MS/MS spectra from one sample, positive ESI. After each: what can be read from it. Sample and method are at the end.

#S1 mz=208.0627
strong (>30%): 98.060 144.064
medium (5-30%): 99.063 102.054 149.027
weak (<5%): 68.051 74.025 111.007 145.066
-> [M+H]+ of C7H13NO4S; best candidate, uncertain: N-Acetylmethionine sulfoxide, CC(=O)NC(CCS(C)=O)C(=O)O. Likely class: Carboxylic acids and derivatives. Retention time: 0.3 min.
Ranked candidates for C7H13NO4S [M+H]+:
  N-Acetylmethionine sulfoxide, CC(=O)NC(CCS(C)=O)C(=O)O (56%)
  none of these (44%)
Annotated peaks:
  98.060 C5H8NO+ (loss of C2H6O3S)
  102.054 C4H8NO2+ (loss of C3H6O2S)
  144.064 C6H10NO3+ (loss of CH4OS)

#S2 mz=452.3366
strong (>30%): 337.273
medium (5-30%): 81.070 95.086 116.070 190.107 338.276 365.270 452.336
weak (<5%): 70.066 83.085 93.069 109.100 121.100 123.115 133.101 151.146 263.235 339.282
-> Tentative formulas, best first: C26H46NO5+ (84% of fragment height). Assuming C26H46NO5+: assigned ions: 337.273 C21H37O3+, 190.107 C8H16NO4+, 116.070 C5H10NO2+, 95.086 C7H11+, 81.070 C6H9+, 70.066 C4H8N+. Retention time: 7.3 min.

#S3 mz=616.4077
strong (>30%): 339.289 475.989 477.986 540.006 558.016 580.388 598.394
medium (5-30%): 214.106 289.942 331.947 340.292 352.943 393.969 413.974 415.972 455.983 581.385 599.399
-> Losses from the precursor: H2O to 598.394, 2 H2O to 580.388. Retention time: 7.4 min.

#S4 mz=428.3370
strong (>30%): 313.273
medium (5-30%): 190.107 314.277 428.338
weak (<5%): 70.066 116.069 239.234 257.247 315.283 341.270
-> Tentative formulas, best first: C24H46NO5+ (65% of fragment height). Assuming C24H46NO5+: main product ions: 313.273 C19H37O3+, 190.107 C8H16NO4+. Retention time: 7.5 min.

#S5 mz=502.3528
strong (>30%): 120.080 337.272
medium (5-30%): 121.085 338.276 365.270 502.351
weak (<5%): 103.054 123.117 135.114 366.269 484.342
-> Best ion formula, uncertain: C30H48NO5+. Retention time: 7.6 min.
Annotated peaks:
  103.054 C8H7+
  120.080 C8H10N+
  337.272 C21H37O3+ (loss of C9H11NO2)
  365.270 C25H35NO+•
  484.342 C30H46NO4+ (loss of H2O)
  502.351 C30H48NO5+ (precursor)

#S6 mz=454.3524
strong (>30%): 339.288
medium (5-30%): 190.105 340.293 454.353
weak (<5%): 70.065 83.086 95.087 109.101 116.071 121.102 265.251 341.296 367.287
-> Best ion formula, uncertain: C26H48NO5+. Retention time: 7.7 min.
Annotated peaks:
  121.102 C9H13+
  190.105 C8H16NO4+
  339.288 C21H39O3+ (loss of C5H9NO2)
  454.353 C26H48NO5+ (precursor)

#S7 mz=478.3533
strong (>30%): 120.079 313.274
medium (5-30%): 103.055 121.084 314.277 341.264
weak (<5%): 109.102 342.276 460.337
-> Likely formula C28H47NO5 ([M+H]+, ion C28H48NO5+). Likely class: Carboxylic acids and derivatives. Retention time: 7.9 min.
Annotated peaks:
  120.079 C8H10N+
  313.274 C19H37O3+ (loss of C9H11NO2)
  341.264 C20H37O4+ (loss of C8H11NO)
  342.276 C23H36NO+ (loss of C5H12O4)
  460.337 C28H46NO4+ (loss of H2O)

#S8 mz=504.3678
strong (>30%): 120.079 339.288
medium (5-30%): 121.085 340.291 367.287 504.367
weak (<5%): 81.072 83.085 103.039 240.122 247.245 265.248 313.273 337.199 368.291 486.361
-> Tentative formulas, best first: C30H50NO5+ (77% of fragment height). If right, neutral C30H49NO5, [M+H]+. Assuming C30H50NO5+: assigned ions: 339.288 C21H39O3+, 313.273 C19H37O3+, 240.122 C12H18NO4+, 120.079 C8H10N+. Retention time: 8.0 min.

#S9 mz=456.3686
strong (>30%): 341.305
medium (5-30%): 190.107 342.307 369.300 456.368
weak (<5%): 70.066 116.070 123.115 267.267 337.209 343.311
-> Tentative formulas, best first: C26H50NO5+ (76% of fragment height). If right, neutral C26H49NO5, [M+H]+. Assuming C26H50NO5+: assigned ions: 369.300 C22H41O4+, 341.305 C21H41O3+, 190.107 C8H16NO4+. Retention time: 8.2 min.

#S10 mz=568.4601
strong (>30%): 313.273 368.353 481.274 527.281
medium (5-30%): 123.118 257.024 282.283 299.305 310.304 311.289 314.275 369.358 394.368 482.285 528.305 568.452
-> Best ion formula, uncertain: C33H62NO6+. A better scan would help confirm this. Retention time: 8.6 min.

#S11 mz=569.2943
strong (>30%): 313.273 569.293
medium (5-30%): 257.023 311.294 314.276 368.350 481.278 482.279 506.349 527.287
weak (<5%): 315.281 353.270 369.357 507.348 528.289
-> Ion formula C27H46NaO11+; adduct and structure open. A better scan would help confirm this. Retention time: 8.6 min.

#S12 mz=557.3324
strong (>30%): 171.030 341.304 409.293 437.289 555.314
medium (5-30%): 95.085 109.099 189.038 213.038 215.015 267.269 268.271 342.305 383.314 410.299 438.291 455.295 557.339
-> Likely formula C29H48O10 ([M+H]+, ion C29H49O10+). Retention time: 8.9 min.

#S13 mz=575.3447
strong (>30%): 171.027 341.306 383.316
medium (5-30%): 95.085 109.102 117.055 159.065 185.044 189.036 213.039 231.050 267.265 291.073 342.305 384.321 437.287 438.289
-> Likely formula C29H50O11 ([M+H]+, ion C29H51O11+). Retention time: 9.2 min.

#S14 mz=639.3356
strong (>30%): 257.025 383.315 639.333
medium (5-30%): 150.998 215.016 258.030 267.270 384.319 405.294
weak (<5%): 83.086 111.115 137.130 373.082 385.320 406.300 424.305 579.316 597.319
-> Tentatively CCCCCCCCCCCCCCCCCC(=O)OCC(COC(=O)C(OC(C)=O)C(OC(C)=O)C(=O)O)OC(C)=O or a related isomer (C31H52O12, [M+Na]+). Likely class: Carboxylic acids and derivatives. Retention time: 9.5 min.
Ranked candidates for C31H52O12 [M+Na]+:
  CCCCCCCCCCCCCCCCCC(=O)OCC(COC(=O)C(OC(C)=O)C(OC(C)=O)C(=O)O)OC(C)=O (63%)
  CCCCCCCCCCCCCCCCCC(=O)OCC(COC(C)=O)OC(=O)C(OC(C)=O)C(OC(C)=O)C(=O)O (in silico) (3%)
  none of these (34%)
Annotated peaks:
  150.998 C5H4NaO4+
  215.016 C6H8NaO7+
  257.025 C8H10NaO8+
  383.315 C23H43O4+
  405.294 C23H42NaO4+
  639.333 C31H52NaO12+ (precursor)

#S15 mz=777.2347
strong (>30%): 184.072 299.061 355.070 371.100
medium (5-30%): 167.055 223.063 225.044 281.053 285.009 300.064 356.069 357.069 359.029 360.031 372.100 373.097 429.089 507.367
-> Likely siloxane background ion. Retention time: 10.5 min.

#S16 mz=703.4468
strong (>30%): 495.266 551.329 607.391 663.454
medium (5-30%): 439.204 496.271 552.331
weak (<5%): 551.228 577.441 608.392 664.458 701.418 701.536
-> Best ion formula, uncertain: C42H65NaO5P+. Retention time: 11.8 min.
Annotated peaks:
  439.204 C26H32O4P+
  495.266 C30H40O4P+
  551.329 C34H48O4P+ (loss of C8H17NaO)
  607.391 C38H56O4P+ (loss of C4H9NaO)
  663.454 C42H64O4P+ (loss of HNaO)

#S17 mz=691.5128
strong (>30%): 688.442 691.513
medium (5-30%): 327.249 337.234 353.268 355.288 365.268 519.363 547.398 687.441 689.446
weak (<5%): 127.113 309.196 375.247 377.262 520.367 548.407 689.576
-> Best ion formula, uncertain: C39H72NaO8+. A better scan would help confirm this. Retention time: 11.8 min.

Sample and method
Source given for the study: food metagenome
Acquired on: maXis
Run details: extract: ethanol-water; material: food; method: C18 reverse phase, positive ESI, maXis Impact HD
Dataset: GFOP - Food - Plate1-26;28
Tags: Food, Global FoodOmics, GFOP, Beverage
Accession: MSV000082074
